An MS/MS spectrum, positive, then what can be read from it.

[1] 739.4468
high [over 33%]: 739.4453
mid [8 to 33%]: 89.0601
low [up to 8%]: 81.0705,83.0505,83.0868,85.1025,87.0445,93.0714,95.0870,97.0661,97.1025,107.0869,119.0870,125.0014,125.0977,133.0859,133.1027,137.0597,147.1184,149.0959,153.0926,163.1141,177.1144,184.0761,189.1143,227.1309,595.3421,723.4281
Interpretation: Best ion formula, uncertain: C34H68NaO15+. Another ion of the same compound would help confirm this. It comes off at 4.6 min.

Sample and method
Source given for the study: environmental samples
Acquired on: Q Exactive
Sample: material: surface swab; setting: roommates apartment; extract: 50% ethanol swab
Project: MS Human Habitat Group 4
Repository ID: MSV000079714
